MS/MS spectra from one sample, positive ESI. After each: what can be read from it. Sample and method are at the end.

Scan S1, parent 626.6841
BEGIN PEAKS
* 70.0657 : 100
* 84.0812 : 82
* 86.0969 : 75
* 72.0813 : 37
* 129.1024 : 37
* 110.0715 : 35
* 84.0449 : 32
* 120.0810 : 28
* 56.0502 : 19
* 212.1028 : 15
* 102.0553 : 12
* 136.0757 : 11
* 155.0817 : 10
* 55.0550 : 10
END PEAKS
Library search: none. Formula: undetermined. By mass alone: 120.0810 C8H10N+, 110.0715 C5H8N3+, 86.0969 C5H12N+, 84.0812 C5H10N+, 84.0449 C4H6NO+, 72.0813 C4H10N+, 70.0657 C4H8N+, 56.0502 C3H6N+. Often a marker: 120.0810 (phenylalanine immonium), 110.0715 (histidine immonium), 84.0812 (lysine or pipecolate immonium); isomers are possible. Eluted at 2.4 min.

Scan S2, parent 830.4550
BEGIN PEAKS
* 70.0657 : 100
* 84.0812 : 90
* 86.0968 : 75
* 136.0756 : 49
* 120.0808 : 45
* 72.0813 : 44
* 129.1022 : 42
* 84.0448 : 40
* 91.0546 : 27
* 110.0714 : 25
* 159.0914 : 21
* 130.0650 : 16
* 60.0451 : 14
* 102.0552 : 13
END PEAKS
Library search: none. Formula: undetermined. By mass alone: 120.0808 C8H10N+, 110.0714 C5H8N3+, 91.0546 C7H7+, 86.0968 C5H12N+, 84.0812 C5H10N+, 84.0448 C4H6NO+, 72.0813 C4H10N+, 70.0657 C4H8N+. Often a marker: 120.0808 (phenylalanine immonium), 110.0714 (histidine immonium), 91.0546 (benzyl or tropylium); isomers are possible. Eluted at 2.4 min.

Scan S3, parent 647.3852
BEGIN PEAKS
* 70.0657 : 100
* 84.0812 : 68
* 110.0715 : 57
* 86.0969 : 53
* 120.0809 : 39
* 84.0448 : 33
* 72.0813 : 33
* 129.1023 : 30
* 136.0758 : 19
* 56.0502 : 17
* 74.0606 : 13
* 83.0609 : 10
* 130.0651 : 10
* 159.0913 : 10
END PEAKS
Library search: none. Formula: undetermined. By mass alone: 120.0809 C8H10N+, 110.0715 C5H8N3+, 86.0969 C5H12N+, 84.0812 C5H10N+, 84.0448 C4H6NO+, 72.0813 C4H10N+, 70.0657 C4H8N+, 56.0502 C3H6N+. Often a marker: 120.0809 (phenylalanine immonium), 110.0715 (histidine immonium), 86.0969 (leucine or isoleucine immonium); isomers are possible. Eluted at 2.4 min.

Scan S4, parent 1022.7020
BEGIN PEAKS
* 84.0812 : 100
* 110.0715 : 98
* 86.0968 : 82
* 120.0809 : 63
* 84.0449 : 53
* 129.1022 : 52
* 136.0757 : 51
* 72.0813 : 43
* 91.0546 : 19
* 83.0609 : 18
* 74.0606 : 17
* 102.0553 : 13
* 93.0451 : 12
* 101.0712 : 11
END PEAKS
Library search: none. Formula: undetermined. By mass alone: 120.0809 C8H10N+, 110.0715 C5H8N3+, 91.0546 C7H7+, 86.0968 C5H12N+, 84.0812 C5H10N+, 84.0449 C4H6NO+, 83.0609 C4H7N2+, 72.0813 C4H10N+. Often a marker: 120.0809 (phenylalanine immonium), 110.0715 (histidine immonium), 91.0546 (benzyl or tropylium); isomers are possible. Eluted at 2.4 min.

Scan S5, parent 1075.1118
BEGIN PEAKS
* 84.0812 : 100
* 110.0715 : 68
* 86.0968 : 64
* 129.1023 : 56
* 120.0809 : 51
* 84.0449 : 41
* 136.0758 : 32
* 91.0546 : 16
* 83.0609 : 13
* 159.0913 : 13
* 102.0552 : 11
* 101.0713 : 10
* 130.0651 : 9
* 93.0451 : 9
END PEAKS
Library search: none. Formula: undetermined. By mass alone: 159.0913 C10H11N2+, 120.0809 C8H10N+, 110.0715 C5H8N3+, 91.0546 C7H7+, 86.0968 C5H12N+, 84.0812 C5H10N+, 84.0449 C4H6NO+, 83.0609 C4H7N2+. Often a marker: 120.0809 (phenylalanine immonium), 110.0715 (histidine immonium), 91.0546 (benzyl or tropylium); isomers are possible. Eluted at 2.4 min.

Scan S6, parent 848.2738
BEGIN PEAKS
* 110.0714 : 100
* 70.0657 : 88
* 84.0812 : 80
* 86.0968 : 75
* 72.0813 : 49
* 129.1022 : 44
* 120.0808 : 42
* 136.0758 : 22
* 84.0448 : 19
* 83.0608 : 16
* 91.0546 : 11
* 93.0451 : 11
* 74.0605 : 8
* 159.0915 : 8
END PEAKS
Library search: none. Formula: undetermined. By mass alone: 120.0808 C8H10N+, 110.0714 C5H8N3+, 86.0968 C5H12N+, 84.0812 C5H10N+, 84.0448 C4H6NO+, 83.0608 C4H7N2+, 72.0813 C4H10N+, 70.0657 C4H8N+. Often a marker: 120.0808 (phenylalanine immonium), 110.0714 (histidine immonium), 86.0968 (leucine or isoleucine immonium); isomers are possible. Eluted at 2.4 min.

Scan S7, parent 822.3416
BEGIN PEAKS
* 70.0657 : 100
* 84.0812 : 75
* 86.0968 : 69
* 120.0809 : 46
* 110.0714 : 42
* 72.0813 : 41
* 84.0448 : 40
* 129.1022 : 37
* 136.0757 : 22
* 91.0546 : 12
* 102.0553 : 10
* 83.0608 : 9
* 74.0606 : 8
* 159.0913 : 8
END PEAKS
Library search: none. Formula: undetermined. By mass alone: 120.0809 C8H10N+, 110.0714 C5H8N3+, 91.0546 C7H7+, 86.0968 C5H12N+, 84.0812 C5H10N+, 84.0448 C4H6NO+, 72.0813 C4H10N+, 70.0657 C4H8N+. Often a marker: 120.0809 (phenylalanine immonium), 110.0714 (histidine immonium), 86.0968 (leucine or isoleucine immonium); isomers are possible. Eluted at 2.5 min.

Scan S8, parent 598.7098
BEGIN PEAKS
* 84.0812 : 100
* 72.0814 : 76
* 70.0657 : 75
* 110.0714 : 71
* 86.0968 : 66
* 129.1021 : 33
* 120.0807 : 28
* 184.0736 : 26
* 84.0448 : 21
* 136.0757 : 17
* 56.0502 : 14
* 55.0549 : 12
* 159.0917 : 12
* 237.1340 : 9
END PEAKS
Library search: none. Formula: undetermined. By mass alone: 120.0807 C8H10N+, 110.0714 C5H8N3+, 86.0968 C5H12N+, 84.0812 C5H10N+, 84.0448 C4H6NO+, 72.0814 C4H10N+, 70.0657 C4H8N+, 56.0502 C3H6N+. Often a marker: 120.0807 (phenylalanine immonium), 110.0714 (histidine immonium), 84.0812 (lysine or pipecolate immonium); isomers are possible. Eluted at 2.5 min.

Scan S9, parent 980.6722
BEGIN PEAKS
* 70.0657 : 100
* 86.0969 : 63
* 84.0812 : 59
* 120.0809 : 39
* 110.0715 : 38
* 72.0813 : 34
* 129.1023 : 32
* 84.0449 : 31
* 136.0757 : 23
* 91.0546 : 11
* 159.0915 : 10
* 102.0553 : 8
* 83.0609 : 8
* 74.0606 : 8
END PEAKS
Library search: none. Formula: undetermined. By mass alone: 120.0809 C8H10N+, 110.0715 C5H8N3+, 91.0546 C7H7+, 86.0969 C5H12N+, 84.0812 C5H10N+, 84.0449 C4H6NO+, 72.0813 C4H10N+, 70.0657 C4H8N+. Often a marker: 120.0809 (phenylalanine immonium), 110.0715 (histidine immonium), 86.0969 (leucine or isoleucine immonium); isomers are possible. Eluted at 2.5 min.

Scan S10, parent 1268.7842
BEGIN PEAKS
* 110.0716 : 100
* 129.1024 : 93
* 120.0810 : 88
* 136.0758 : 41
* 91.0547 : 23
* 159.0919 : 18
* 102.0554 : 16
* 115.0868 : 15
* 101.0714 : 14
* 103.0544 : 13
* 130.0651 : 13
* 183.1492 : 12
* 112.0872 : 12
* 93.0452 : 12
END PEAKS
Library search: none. Formula: undetermined. By mass alone: 159.0919 C10H11N2+, 120.0810 C8H10N+, 115.0868 C5H11N2O+, 110.0716 C5H8N3+, 103.0544 C8H7+, 102.0554 C4H8NO2+, 101.0714 C4H9N2O+, 91.0547 C7H7+. Often a marker: 159.0919 (tryptophan immonium), 120.0810 (phenylalanine immonium), 110.0716 (histidine immonium); isomers are possible. Eluted at 2.5 min.

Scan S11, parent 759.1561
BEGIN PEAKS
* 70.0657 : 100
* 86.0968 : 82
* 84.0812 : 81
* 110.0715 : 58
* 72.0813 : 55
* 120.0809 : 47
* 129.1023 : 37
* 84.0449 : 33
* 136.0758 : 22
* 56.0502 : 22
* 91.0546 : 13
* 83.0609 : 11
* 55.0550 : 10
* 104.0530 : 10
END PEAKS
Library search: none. Formula: undetermined. By mass alone: 120.0809 C8H10N+, 110.0715 C5H8N3+, 86.0968 C5H12N+, 84.0812 C5H10N+, 84.0449 C4H6NO+, 72.0813 C4H10N+, 70.0657 C4H8N+, 56.0502 C3H6N+. Often a marker: 120.0809 (phenylalanine immonium), 110.0715 (histidine immonium), 86.0968 (leucine or isoleucine immonium); isomers are possible. Eluted at 2.5 min.

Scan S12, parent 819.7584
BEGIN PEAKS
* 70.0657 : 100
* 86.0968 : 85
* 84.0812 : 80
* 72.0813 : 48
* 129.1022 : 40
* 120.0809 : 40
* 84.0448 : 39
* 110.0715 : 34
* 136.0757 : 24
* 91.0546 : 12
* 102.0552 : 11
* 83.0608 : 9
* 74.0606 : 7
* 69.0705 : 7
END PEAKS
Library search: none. Formula: undetermined. By mass alone: 120.0809 C8H10N+, 110.0715 C5H8N3+, 91.0546 C7H7+, 86.0968 C5H12N+, 84.0812 C5H10N+, 84.0448 C4H6NO+, 72.0813 C4H10N+, 70.0657 C4H8N+. Often a marker: 120.0809 (phenylalanine immonium), 110.0715 (histidine immonium), 86.0968 (leucine or isoleucine immonium); isomers are possible. Eluted at 2.5 min.

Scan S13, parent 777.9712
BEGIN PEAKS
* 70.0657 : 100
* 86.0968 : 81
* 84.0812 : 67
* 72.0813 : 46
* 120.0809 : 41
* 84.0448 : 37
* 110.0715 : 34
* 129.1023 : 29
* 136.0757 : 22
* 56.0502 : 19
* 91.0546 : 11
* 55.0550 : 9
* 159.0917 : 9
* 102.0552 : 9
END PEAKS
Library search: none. Formula: undetermined. By mass alone: 120.0809 C8H10N+, 110.0715 C5H8N3+, 86.0968 C5H12N+, 84.0812 C5H10N+, 84.0448 C4H6NO+, 72.0813 C4H10N+, 70.0657 C4H8N+, 56.0502 C3H6N+. Often a marker: 120.0809 (phenylalanine immonium), 110.0715 (histidine immonium), 86.0968 (leucine or isoleucine immonium); isomers are possible. Eluted at 2.5 min.

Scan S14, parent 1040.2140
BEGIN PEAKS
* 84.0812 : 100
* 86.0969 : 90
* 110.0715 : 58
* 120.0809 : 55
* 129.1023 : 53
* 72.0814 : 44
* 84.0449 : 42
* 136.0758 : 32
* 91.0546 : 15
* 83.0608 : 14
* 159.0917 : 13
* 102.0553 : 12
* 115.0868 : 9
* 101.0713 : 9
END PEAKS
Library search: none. Formula: undetermined. By mass alone: 120.0809 C8H10N+, 110.0715 C5H8N3+, 91.0546 C7H7+, 86.0969 C5H12N+, 84.0812 C5H10N+, 84.0449 C4H6NO+, 83.0608 C4H7N2+, 72.0814 C4H10N+. Often a marker: 120.0809 (phenylalanine immonium), 110.0715 (histidine immonium), 91.0546 (benzyl or tropylium); isomers are possible. Eluted at 2.5 min.

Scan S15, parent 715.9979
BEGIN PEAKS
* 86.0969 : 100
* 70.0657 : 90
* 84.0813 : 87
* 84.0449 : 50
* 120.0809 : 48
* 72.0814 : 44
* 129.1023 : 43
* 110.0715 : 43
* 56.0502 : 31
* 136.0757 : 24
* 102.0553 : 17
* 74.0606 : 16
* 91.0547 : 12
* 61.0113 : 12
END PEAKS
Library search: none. Formula: undetermined. By mass alone: 120.0809 C8H10N+, 110.0715 C5H8N3+, 86.0969 C5H12N+, 84.0813 C5H10N+, 84.0449 C4H6NO+, 72.0814 C4H10N+, 70.0657 C4H8N+, 56.0502 C3H6N+. Often a marker: 120.0809 (phenylalanine immonium), 110.0715 (histidine immonium), 86.0969 (leucine or isoleucine immonium); isomers are possible. Eluted at 2.5 min.

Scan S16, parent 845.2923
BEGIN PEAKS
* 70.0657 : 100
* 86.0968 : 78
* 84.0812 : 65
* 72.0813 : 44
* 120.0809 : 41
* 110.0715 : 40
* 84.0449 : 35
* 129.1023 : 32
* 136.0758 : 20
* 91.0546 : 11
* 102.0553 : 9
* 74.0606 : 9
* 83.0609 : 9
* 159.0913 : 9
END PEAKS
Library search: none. Formula: undetermined. By mass alone: 120.0809 C8H10N+, 110.0715 C5H8N3+, 91.0546 C7H7+, 86.0968 C5H12N+, 84.0812 C5H10N+, 84.0449 C4H6NO+, 72.0813 C4H10N+, 70.0657 C4H8N+. Often a marker: 120.0809 (phenylalanine immonium), 110.0715 (histidine immonium), 86.0968 (leucine or isoleucine immonium); isomers are possible. Eluted at 2.5 min.

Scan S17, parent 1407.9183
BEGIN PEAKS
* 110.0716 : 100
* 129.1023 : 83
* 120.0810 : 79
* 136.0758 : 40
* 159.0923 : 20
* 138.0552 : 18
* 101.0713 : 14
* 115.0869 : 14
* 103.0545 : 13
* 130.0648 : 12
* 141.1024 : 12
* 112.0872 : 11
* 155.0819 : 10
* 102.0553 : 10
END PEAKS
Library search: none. Formula: undetermined. By mass alone: 159.0923 C10H11N2+, 130.0648 C9H8N+, 120.0810 C8H10N+, 115.0869 C5H11N2O+, 112.0872 C5H10N3+, 110.0716 C5H8N3+, 103.0545 C8H7+, 101.0713 C4H9N2O+. Often a marker: 159.0923 (tryptophan immonium), 120.0810 (phenylalanine immonium), 110.0716 (histidine immonium); isomers are possible. Eluted at 2.5 min.

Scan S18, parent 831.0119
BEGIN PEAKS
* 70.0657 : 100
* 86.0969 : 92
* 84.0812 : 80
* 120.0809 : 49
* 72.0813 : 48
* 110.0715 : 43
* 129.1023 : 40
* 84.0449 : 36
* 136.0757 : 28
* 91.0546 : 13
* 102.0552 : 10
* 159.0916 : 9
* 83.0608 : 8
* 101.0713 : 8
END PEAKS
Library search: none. Formula: undetermined. By mass alone: 120.0809 C8H10N+, 110.0715 C5H8N3+, 91.0546 C7H7+, 86.0969 C5H12N+, 84.0812 C5H10N+, 84.0449 C4H6NO+, 72.0813 C4H10N+, 70.0657 C4H8N+. Often a marker: 120.0809 (phenylalanine immonium), 110.0715 (histidine immonium), 86.0969 (leucine or isoleucine immonium); isomers are possible. Eluted at 2.5 min.

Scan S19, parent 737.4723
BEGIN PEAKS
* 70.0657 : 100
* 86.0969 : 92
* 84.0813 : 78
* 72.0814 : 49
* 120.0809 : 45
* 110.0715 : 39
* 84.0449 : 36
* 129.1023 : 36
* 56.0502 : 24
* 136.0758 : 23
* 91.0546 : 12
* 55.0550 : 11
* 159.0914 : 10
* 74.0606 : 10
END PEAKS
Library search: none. Tentative formulas, best first: C43H65N2O8+ 0.08. By mass alone: 120.0809 C8H10N+, 110.0715 C5H8N3+, 86.0969 C5H12N+, 84.0813 C5H10N+, 84.0449 C4H6NO+, 72.0814 C4H10N+, 70.0657 C4H8N+, 56.0502 C3H6N+. Often a marker: 120.0809 (phenylalanine immonium), 110.0715 (histidine immonium), 86.0969 (leucine or isoleucine immonium); isomers are possible. Eluted at 2.6 min.

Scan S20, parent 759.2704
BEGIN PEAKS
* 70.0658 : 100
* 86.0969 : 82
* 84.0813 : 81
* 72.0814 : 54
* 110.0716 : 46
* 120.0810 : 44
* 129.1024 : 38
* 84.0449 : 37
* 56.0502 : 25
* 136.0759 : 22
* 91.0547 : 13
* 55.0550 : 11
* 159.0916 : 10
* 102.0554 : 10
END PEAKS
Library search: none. Formula: undetermined. By mass alone: 120.0810 C8H10N+, 110.0716 C5H8N3+, 86.0969 C5H12N+, 84.0813 C5H10N+, 84.0449 C4H6NO+, 72.0814 C4H10N+, 70.0658 C4H8N+, 56.0502 C3H6N+. Often a marker: 120.0810 (phenylalanine immonium), 110.0716 (histidine immonium), 84.0813 (lysine or pipecolate immonium); isomers are possible. Eluted at 2.6 min.

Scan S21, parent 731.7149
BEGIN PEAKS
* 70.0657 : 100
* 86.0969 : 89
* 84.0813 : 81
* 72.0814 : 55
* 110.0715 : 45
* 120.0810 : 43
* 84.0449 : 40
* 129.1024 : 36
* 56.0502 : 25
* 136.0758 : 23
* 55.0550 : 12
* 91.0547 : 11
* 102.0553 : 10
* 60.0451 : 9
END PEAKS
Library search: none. Formula: undetermined. By mass alone: 120.0810 C8H10N+, 110.0715 C5H8N3+, 86.0969 C5H12N+, 84.0813 C5H10N+, 84.0449 C4H6NO+, 72.0814 C4H10N+, 70.0657 C4H8N+, 56.0502 C3H6N+. Often a marker: 120.0810 (phenylalanine immonium), 110.0715 (histidine immonium), 84.0813 (lysine or pipecolate immonium); isomers are possible. Eluted at 2.6 min.

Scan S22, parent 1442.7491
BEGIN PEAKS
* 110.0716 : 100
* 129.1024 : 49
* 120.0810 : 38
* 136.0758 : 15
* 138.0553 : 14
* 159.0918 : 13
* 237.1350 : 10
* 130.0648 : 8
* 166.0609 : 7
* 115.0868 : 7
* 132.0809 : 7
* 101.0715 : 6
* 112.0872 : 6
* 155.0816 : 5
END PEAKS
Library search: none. Formula: undetermined. By mass alone: 159.0918 C10H11N2+, 138.0553 C7H8NO2+, 132.0809 C9H10N+, 130.0648 C9H8N+, 120.0810 C8H10N+, 115.0868 C5H11N2O+, 110.0716 C5H8N3+, 101.0715 C4H9N2O+. Often a marker: 120.0810 (phenylalanine immonium), 110.0716 (histidine immonium); isomers are possible. Eluted at 2.6 min.

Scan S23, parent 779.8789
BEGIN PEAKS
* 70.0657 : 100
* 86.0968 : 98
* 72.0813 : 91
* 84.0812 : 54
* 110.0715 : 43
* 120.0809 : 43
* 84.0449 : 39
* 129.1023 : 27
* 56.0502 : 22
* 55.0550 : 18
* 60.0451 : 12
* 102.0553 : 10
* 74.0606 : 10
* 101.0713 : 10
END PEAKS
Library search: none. Formula: undetermined. By mass alone: 120.0809 C8H10N+, 110.0715 C5H8N3+, 86.0968 C5H12N+, 84.0812 C5H10N+, 84.0449 C4H6NO+, 72.0813 C4H10N+, 70.0657 C4H8N+, 56.0502 C3H6N+. Often a marker: 120.0809 (phenylalanine immonium), 110.0715 (histidine immonium), 86.0968 (leucine or isoleucine immonium); isomers are possible. Eluted at 2.6 min.

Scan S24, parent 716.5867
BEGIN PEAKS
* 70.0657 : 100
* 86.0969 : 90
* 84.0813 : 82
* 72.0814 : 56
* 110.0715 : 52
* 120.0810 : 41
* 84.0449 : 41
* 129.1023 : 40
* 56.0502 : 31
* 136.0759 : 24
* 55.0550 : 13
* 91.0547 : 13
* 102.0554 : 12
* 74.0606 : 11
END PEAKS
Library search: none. Formula: undetermined. By mass alone: 120.0810 C8H10N+, 110.0715 C5H8N3+, 86.0969 C5H12N+, 84.0813 C5H10N+, 84.0449 C4H6NO+, 72.0814 C4H10N+, 70.0657 C4H8N+, 56.0502 C3H6N+. Often a marker: 120.0810 (phenylalanine immonium), 110.0715 (histidine immonium), 86.0969 (leucine or isoleucine immonium); isomers are possible. Eluted at 2.6 min.

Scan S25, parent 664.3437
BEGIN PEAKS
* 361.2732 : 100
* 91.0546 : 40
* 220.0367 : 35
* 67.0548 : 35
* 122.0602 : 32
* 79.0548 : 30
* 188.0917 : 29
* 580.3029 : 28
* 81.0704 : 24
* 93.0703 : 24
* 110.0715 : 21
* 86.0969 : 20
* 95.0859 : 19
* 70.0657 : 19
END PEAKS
Likely formula C31H54NO12P ([M+H]+, ion C31H55NO12P+). Class: Glycerophospholipids. Eluted at 2.8 min.
Candidates for C31H54NO12P [M+H]+, with the chance of each: CCCCCC=CCC=CCC=CCC=CCCCC(=O)OC(CO)COP(=O)(O)OCCNCC1(O)OCC(O)C(O)C1O (in silico): 0.15; CCCCCC=CCC=CCC=CCC=CCCCC(=O)OCC(O)COP(=O)(O)OCCNCC1(O)OCC(O)C(O)C1O (in silico): 0.03; not listed: 0.82

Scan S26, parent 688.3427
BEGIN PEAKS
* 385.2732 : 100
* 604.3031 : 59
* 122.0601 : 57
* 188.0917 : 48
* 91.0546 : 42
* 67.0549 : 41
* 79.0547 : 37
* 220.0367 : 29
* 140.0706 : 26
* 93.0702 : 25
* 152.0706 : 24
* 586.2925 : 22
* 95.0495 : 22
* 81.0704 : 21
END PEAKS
Tentatively CCC=CCC=CCC=CCC=CCC=CCC=CCCC(=O)OC(CO)COP(=O)(O)OCCNCC1(O)OCC(O)C(O)C1O or a related isomer (C33H54NO12P, [M+H]+). Eluted at 2.8 min.
Candidates for C33H54NO12P [M+H]+, with the chance of each: CCC=CCC=CCC=CCC=CCC=CCC=CCCC(=O)OCC(O)COP(=O)(O)OCCNCC1(O)OCC(O)C(O)C1O: 0.30; CCC=CCC=CCC=CCC=CCC=CCC=CCCC(=O)OC(CO)COP(=O)(O)OCCNCC1(O)OCC(O)C(O)C1O: 0.29; not listed: 0.41

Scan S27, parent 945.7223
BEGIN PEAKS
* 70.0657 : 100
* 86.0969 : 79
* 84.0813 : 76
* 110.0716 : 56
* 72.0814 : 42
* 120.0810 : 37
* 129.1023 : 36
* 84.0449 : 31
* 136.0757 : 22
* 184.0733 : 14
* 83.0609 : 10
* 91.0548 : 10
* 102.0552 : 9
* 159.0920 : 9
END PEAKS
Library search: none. Formula: undetermined. By mass alone: 120.0810 C8H10N+, 110.0716 C5H8N3+, 86.0969 C5H12N+, 84.0813 C5H10N+, 84.0449 C4H6NO+, 83.0609 C4H7N2+, 72.0814 C4H10N+, 70.0657 C4H8N+. Often a marker: 120.0810 (phenylalanine immonium), 110.0716 (histidine immonium), 84.0813 (lysine or pipecolate immonium); isomers are possible. Eluted at 2.9 min.

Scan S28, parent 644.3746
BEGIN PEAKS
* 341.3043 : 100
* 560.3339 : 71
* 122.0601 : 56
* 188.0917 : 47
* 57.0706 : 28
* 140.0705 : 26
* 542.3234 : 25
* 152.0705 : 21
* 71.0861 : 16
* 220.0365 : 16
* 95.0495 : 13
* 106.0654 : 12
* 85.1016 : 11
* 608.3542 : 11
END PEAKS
Likely formula C29H58NO12P ([M+H]+, ion C29H59NO12P+). Class: Glycerophospholipids. Eluted at 3.0 min.
Candidates for C29H58NO12P [M+H]+, with the chance of each: CCCCCCCCCCCCCCCCCC(=O)OCC(O)COP(=O)(O)OCCNCC1(O)OCC(O)C(O)C1O: 0.30; CCCCCCCCCCCCCCCCCC(=O)OC(CO)COP(=O)(O)OCCNCC1(O)OCC(O)C(O)C1O: 0.19; not listed: 0.51

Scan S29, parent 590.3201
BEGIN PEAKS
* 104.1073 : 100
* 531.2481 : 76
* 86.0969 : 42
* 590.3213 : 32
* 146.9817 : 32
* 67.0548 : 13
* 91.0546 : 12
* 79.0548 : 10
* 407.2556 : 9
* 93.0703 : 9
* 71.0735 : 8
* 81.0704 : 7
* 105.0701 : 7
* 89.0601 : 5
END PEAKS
Tentatively the lipid LPC 22:6 (C30H50NO7P, [M+Na]+). Eluted at 3.2 min.

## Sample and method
Sample origin: Golden Syrian hamster
Instrument: Q Exactive Plus
Health: infected with Leishmania donovani
Material: liver
Method: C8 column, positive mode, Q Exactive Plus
Treatment: antibiotics
Data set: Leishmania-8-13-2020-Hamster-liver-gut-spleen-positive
